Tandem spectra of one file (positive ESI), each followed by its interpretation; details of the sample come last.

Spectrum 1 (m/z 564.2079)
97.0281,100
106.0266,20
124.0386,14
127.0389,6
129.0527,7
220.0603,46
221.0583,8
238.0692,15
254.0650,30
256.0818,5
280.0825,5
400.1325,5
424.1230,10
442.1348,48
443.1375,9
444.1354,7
Ion formula probably C27H34NO12+. (p = 0.62). Eluted at 4.8 min.
Fragment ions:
m/z 442.1348 C19H24NO11+
m/z 424.1230 C19H22NO10+
m/z 256.0818 C11H14NO6+
m/z 254.0650 C11H12NO6+
m/z 238.0692 C11H12NO5+
m/z 221.0583 C15H9O2+
m/z 220.0603 C11H10NO4+
m/z 127.0389 C6H7O3+
m/z 124.0386 C6H6NO2+
m/z 97.0281 C5H5O2+

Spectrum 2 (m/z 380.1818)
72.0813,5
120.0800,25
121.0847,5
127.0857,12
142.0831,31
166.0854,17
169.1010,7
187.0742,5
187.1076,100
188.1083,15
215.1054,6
Tentatively Asp-Val-Phe, CC(C)C(NC(=O)C(N)CC(=O)O)C(=O)NC(Cc1ccccc1)C(=O)O or a related isomer (C18H25N3O6, [M+H]+). Class: Polypeptides. (p = 0.66). Eluted at 3.4 min.
Fragment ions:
m/z 215.1054 C14H15O2+
m/z 187.1076 C8H15N2O3+
m/z 187.0742 C12H11O2+
m/z 169.1010 C13H13+
m/z 166.0854 C9H12NO2+
m/z 127.0857 C6H11N2O+
m/z 120.0800 C8H10N+
m/z 72.0813 C4H10N+
Chance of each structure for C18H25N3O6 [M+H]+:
Asp-Val-Phe, CC(C)C(NC(=O)C(N)CC(=O)O)C(=O)NC(Cc1ccccc1)C(=O)O (66%)
not listed (34%)

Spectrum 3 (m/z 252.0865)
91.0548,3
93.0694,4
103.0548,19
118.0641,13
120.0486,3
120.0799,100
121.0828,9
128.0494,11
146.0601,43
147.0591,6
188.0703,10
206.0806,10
Tentatively n-carboxyacetyl-d-phenylalanine, O=C(O)CC(=O)NC(Cc1ccccc1)C(=O)O (C12H13NO5, [M+H]+). (p = 0.52). Eluted at 3.3 min.
Fragment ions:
m/z 206.0806 C11H12NO3+
m/z 188.0703 C11H10NO2+
m/z 146.0601 C9H8NO+
m/z 128.0494 C9H6N+
m/z 120.0799 C8H10N+
m/z 118.0641 C8H8N+
m/z 103.0548 C8H7+
Chance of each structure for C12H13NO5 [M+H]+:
n-carboxyacetyl-d-phenylalanine, O=C(O)CC(=O)NC(Cc1ccccc1)C(=O)O (52%)
not listed (48%)

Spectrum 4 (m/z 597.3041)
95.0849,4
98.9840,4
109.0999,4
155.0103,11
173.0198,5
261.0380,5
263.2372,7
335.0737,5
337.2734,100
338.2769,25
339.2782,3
A weak lead: LPI 18:2, C27H49O12P, [M+H]+. (p = 0.67). Eluted at 6.6 min.
Fragment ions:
m/z 337.2734 C21H37O3+
m/z 335.0737 C9H20O11P+
m/z 263.2372 C18H31O+
m/z 261.0380 C13H9O6+
m/z 173.0198 C3H10O6P+
m/z 155.0103 C3H8O5P+
m/z 98.9840 H4O4P+

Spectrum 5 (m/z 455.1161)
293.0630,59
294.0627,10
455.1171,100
Ion C18H24NaO12+, likely [M+Na]+ of C18H24O12; structure open. (p = 0.96). Eluted at 1.0 min.
Fragment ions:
m/z 455.1171 C18H24NaO12+ precursor
m/z 293.0630 C12H14NaO7+
Chance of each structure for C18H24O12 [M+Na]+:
Griselinoside, COC(=O)C1=COC(OC2OC(CO)C(O)C(O)C2O)C2C(C(=O)OC)CC(=O)C12 (29%)
Asperulosidic acid, CC(=O)OCC1=CC(O)C2C(C(=O)O)=COC(OC3OC(CO)C(O)C(O)C3O)C12 (10%)
not listed (61%)

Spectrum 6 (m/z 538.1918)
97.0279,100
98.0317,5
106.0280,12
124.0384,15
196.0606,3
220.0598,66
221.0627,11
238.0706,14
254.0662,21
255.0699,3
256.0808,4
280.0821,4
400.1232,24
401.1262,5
Tentatively O=C(OCC1(O)COC(OC2C(Oc3ccc(CCO)cc3)OC(CO)C(O)C2O)C1O)c1cccnc1 or a related isomer (C25H31NO12, [M+H]+). Class: Organooxygen compounds. (p = 0.56). Eluted at 3.6 min.
Fragment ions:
m/z 400.1232 C17H22NO10+
m/z 254.0662 C11H12NO6+
m/z 238.0706 C11H12NO5+
m/z 220.0598 C11H10NO4+
m/z 124.0384 C6H6NO2+
m/z 106.0280 C6H4NO+
m/z 97.0279 C5H5O2+
Chance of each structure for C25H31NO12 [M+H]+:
O=C(OCC1(O)COC(OC2C(Oc3ccc(CCO)cc3)OC(CO)C(O)C2O)C1O)c1cccnc1 (56%)
O=C(OCC1(O)COC(OC2C(Oc3ccc(CCO)cc3)OC(CO)C(O)C2O)C1O)c1ccccn1 (8%)
not listed (36%)

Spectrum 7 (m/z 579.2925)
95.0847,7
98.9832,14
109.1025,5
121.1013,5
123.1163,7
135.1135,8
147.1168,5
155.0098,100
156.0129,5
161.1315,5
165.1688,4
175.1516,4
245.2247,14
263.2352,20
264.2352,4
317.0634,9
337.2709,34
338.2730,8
Ion formula probably C27H48O11P+. Class: Glycerophospholipids. (p = 0.80). Eluted at 6.6 min.
Fragment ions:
m/z 337.2709 C21H37O3+
m/z 263.2352 C18H31O+
m/z 245.2247 C18H29+
m/z 161.1315 C12H17+
m/z 155.0098 C3H8O5P+
m/z 147.1168 C11H15+
m/z 123.1163 C9H15+
m/z 121.1013 C9H13+
m/z 98.9832 H4O4P+
m/z 95.0847 C7H11+

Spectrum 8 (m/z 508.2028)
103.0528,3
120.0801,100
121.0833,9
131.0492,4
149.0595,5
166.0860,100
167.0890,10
Ion formula probably C21H34NO13+. This ion alone may not settle the call. (p = 0.67). Eluted at 0.6 min.
Fragment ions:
m/z 166.0860 C9H12NO2+
m/z 149.0595 C9H9O2+
m/z 120.0801 C8H10N+

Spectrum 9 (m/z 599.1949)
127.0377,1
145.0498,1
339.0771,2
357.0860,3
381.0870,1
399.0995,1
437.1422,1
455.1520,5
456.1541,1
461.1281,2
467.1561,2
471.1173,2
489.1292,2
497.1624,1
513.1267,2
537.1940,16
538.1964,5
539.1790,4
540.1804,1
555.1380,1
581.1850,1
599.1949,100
Ion C25H36NaO15+, likely [M+Na]+ of C25H36O15; structure open. (p = 0.79). Eluted at 3.6 min.
Fragment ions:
m/z 599.1949 C25H36NaO15+ precursor
m/z 581.1850 C25H34NaO14+
m/z 537.1940 C24H34NaO12+
m/z 461.1281 C19H25O13+
m/z 381.0870 C10H21O15+
m/z 339.0771 C8H19O14+
m/z 145.0498 C6H9O4+
m/z 127.0377 C6H7O3+
Chance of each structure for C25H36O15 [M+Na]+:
CC(O)(CC(=O)O)CC(=O)OCC1OC(OCCc2ccc(O)cc2)C(OC2OCC(O)(CO)C2O)C(O)C1O (21%)
not listed (79%)

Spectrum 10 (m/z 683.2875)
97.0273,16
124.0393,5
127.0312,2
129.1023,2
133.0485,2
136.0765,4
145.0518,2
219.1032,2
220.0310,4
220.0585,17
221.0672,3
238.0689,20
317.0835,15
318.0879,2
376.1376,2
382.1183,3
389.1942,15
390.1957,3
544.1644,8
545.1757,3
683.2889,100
Ion C31H48NaO15+, likely [M+Na]+ of C31H48O15; structure open. This ion alone may not settle the call. (p = 0.74). Eluted at 3.9 min.
Fragment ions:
m/z 683.2889 C31H48NaO15+ precursor
m/z 133.0485 C5H9O4+
m/z 97.0273 C5H5O2+

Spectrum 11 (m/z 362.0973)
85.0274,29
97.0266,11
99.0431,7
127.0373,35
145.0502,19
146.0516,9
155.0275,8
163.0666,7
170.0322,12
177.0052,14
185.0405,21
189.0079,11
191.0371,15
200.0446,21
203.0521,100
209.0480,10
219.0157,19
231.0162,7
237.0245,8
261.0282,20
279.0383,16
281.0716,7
Losses from the precursor: C6H10O5 to 200.0446. Fragments with one fitting formula: 85.0274 C4H5O2+. Eluted at 0.4 min.

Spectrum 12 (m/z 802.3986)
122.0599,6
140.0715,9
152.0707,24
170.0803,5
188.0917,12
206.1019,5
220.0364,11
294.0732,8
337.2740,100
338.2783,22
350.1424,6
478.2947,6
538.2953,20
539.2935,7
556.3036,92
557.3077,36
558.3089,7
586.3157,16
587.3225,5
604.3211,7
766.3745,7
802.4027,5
Fragments with one fitting formula: 152.0707 C8H10NO2+, 122.0599 C7H8NO+. Eluted at 6.5 min.

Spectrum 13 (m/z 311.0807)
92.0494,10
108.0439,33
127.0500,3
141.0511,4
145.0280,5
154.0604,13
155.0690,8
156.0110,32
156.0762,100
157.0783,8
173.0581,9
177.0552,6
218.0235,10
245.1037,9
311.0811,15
[M+H]+ of C12H14N4O4S, probably Sulfadimethoxine, COc1cc(NS(=O)(=O)c2ccc(N)cc2)nc(OC)n1. Class: Benzene and substituted derivatives. (p = 0.78). Eluted at 4.4 min.
Fragment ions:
m/z 311.0811 C12H15N4O4S+ precursor
m/z 245.1037 C12H13N4O2+
m/z 218.0235 C6H8N3O4S+ (*S(=O)(=O)Nc1cc(OC)nc(OC)n1)
m/z 156.0762 C6H10N3O2+ (*Nc1cc(OC)nc(OC)n1)
m/z 156.0110 C6H6NO2S+ (*S(=O)(=O)c1ccc(N)cc1)
m/z 155.0690 C8H11O3+
m/z 154.0604 C6H8N3O2+ (*Nc1cc(OC)nc(OC)n1)
m/z 145.0280 C9H5O2+
m/z 108.0439 C6H6NO+
m/z 92.0494 C6H6N+ (*c1ccc(N)cc1)
Chance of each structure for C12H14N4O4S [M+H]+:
Sulfadimethoxine, COc1cc(NS(=O)(=O)c2ccc(N)cc2)nc(OC)n1 (78%)
sulphamoprine, COc1cc(OC)nc(NS(=O)(=O)c2ccc(N)cc2)n1 (9%)
Sulfadoxine, COc1ncnc(NS(=O)(=O)c2ccc(N)cc2)c1OC (5%)
not listed (8%)

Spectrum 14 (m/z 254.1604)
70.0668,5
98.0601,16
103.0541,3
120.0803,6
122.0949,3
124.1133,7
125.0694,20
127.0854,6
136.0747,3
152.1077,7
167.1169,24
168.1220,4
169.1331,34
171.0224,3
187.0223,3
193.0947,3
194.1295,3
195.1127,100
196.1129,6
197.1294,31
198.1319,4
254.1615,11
Tentatively Verpacamide A, NC(N)=NCCCC1NC(=O)C2CCCN2C1=O or a related isomer (C11H19N5O2, [M+H]+). (p = 0.62). Eluted at 0.5 min.
Fragment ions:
m/z 254.1615 C11H20N5O2+ precursor
m/z 195.1127 C10H15N2O2+
m/z 169.1331 C9H17N2O+
m/z 167.1169 C9H15N2O+
m/z 127.0854 C6H11N2O+
m/z 120.0803 C8H10N+
m/z 98.0601 C5H8NO+
Chance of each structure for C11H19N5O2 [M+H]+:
Verpacamide A, NC(N)=NCCCC1NC(=O)C2CCCN2C1=O (62%)
not listed (38%)

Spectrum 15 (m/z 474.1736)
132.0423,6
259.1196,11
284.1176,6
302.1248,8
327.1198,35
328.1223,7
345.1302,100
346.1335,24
[M+H]+ of C20H23N7O7, probably Folinic acid, Nc1nc(=O)c2c([nH]1)NCC(CNc1ccc(C(=O)NC(CCC(=O)O)C(=O)O)cc1)N2C=O. Class: Carboxylic acids and derivatives. (p = 0.75). Eluted at 1.1 min.
Fragment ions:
m/z 345.1302 C15H17N6O4+
Chance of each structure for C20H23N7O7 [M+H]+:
Folinic acid, Nc1nc(=O)c2c([nH]1)NCC(CNc1ccc(C(=O)NC(CCC(=O)O)C(=O)O)cc1)N2C=O (75%)
CN1C(=O)c2nc(N)nc(=O)n2CC1CNc1ccc(C(=O)NC(CCC(=O)O)C(=O)O)cc1 (5%)
10-Formyltetrahydrofolate, Nc1nc2c(c(=O)[nH]1)NC(CN(C=O)c1ccc(C(=O)NC(CCC(=O)O)C(=O)O)cc1)CN2 (3%)
not listed (17%)

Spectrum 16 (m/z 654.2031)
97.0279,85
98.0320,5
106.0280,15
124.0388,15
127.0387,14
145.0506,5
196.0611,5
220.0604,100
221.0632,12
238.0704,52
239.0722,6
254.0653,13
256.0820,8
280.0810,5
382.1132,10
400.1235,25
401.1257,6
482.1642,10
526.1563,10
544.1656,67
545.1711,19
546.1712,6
Ion formula probably C29H36NO16+. (p = 0.59). Eluted at 3.5 min.
Fragment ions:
m/z 544.1656 C23H30NO14+
m/z 526.1563 C23H28NO13+
m/z 482.1642 C22H28NO11+
m/z 400.1235 C17H22NO10+
m/z 382.1132 C17H20NO9+
m/z 280.0810 C13H14NO6+
m/z 256.0820 C11H14NO6+
m/z 254.0653 C11H12NO6+
m/z 238.0704 C11H12NO5+
m/z 220.0604 C11H10NO4+
m/z 127.0387 C6H7O3+
m/z 124.0388 C6H6NO2+
m/z 106.0280 C6H4NO+
m/z 97.0279 C5H5O2+

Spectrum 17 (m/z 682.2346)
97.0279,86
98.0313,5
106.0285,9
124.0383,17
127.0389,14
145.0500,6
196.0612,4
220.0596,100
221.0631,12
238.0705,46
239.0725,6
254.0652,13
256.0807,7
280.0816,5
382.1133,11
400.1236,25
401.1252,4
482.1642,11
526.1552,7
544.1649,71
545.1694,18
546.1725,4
Ion C31H40NO16+, likely [M+H]+ of C31H39NO16; structure open. (p = 0.82). Eluted at 4.0 min.
Fragment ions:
m/z 544.1649 C23H30NO14+
m/z 526.1552 C23H28NO13+
m/z 482.1642 C22H28NO11+
m/z 400.1236 C17H22NO10+
m/z 382.1133 C17H20NO9+
m/z 280.0816 C13H14NO6+
m/z 256.0807 C11H14NO6+
m/z 254.0652 C11H12NO6+
m/z 238.0705 C11H12NO5+
m/z 220.0596 C11H10NO4+
m/z 127.0389 C6H7O3+
m/z 124.0383 C6H6NO2+
m/z 106.0285 C6H4NO+
m/z 97.0279 C5H5O2+

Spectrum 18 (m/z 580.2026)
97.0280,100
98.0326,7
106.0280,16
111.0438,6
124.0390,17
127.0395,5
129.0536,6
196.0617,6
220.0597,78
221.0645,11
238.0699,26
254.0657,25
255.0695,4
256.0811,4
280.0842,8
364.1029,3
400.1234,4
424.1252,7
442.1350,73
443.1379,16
Ion C27H34NO13+, likely [M+H]+ of C27H33NO13; structure open. (p = 0.85). Eluted at 4.1 min.
Fragment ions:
m/z 442.1350 C19H24NO11+
m/z 254.0657 C11H12NO6+
m/z 238.0699 C11H12NO5+
m/z 220.0597 C11H10NO4+
m/z 129.0536 C6H9O3+
m/z 127.0395 C6H7O3+
m/z 124.0390 C6H6NO2+
m/z 111.0438 C6H7O2+
m/z 106.0280 C6H4NO+
m/z 97.0280 C5H5O2+

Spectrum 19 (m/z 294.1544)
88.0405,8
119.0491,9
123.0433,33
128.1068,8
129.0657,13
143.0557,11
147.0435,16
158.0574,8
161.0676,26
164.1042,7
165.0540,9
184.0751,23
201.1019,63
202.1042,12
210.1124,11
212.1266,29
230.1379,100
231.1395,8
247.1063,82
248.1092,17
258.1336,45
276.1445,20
Ion C12H24NO7+, likely [M+H]+ of C12H23NO7; structure open. (p = 0.80). Eluted at 0.4 min.
Fragment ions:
m/z 276.1445 C12H22NO6+
m/z 258.1336 C12H20NO5+
m/z 230.1379 C11H20NO4+
m/z 212.1266 C11H18NO3+
m/z 210.1124 C11H16NO3+
m/z 165.0540 C9H9O3+
m/z 147.0435 C9H7O2+
m/z 128.1068 C7H14NO+
m/z 123.0433 C7H7O2+
m/z 119.0491 C8H7O+

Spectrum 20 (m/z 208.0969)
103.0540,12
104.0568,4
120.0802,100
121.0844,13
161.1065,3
[M+H]+ of C11H13NO3, probably N-acetylphenylalanine, CC(=O)NC(Cc1ccccc1)C(=O)O. Class: Carboxylic acids and derivatives. (p = 0.89). Eluted at 3.4 min.
Fragment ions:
m/z 120.0802 C8H10N+ phenylalanine immonium
m/z 103.0540 C8H7+
Chance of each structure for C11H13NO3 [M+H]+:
N-acetylphenylalanine, CC(=O)NC(Cc1ccccc1)C(=O)O (89%)
not listed (11%)

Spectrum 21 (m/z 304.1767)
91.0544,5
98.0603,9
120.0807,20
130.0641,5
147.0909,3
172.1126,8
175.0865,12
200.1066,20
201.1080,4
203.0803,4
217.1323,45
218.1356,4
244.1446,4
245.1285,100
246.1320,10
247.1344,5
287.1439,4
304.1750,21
[M+H]+ of C15H21N5O2; probably N=C(N)NCCCC1NC(=O)C(Cc2ccccc2)NC1=O or a near isomer. Class: Carboxylic acids and derivatives. (p = 0.74). Eluted at 0.9 min.
Fragment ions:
m/z 304.1750 C15H22N5O2+ precursor
m/z 245.1285 C14H17N2O2+
m/z 217.1323 C13H17N2O+
m/z 200.1066 C13H14NO+
m/z 175.0865 C10H11N2O+
m/z 130.0641 C9H8N+
m/z 120.0807 C8H10N+
m/z 98.0603 C5H8NO+
m/z 91.0544 C7H7+
Chance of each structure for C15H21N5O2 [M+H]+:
N=C(N)NCCCC1NC(=O)C(Cc2ccccc2)NC1=O (74%)
not listed (26%)

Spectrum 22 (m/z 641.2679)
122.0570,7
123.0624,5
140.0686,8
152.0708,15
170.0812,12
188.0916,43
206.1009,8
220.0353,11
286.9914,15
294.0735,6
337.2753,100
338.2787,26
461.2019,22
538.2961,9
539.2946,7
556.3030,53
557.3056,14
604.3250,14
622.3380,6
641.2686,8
Losses from the precursor: C6H12O6 to 461.2019. Fragments with one fitting formula: 170.0812 C8H12NO3+, 152.0708 C8H10NO2+. Eluted at 6.6 min.

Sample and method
Source given for the study: food metagenome
Acquired on: maXis
Study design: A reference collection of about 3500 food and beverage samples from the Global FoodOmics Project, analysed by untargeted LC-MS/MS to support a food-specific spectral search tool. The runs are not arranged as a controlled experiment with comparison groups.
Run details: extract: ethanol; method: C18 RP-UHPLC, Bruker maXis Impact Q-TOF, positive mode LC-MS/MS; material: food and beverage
Data set: Global Foodomics dataset 3500
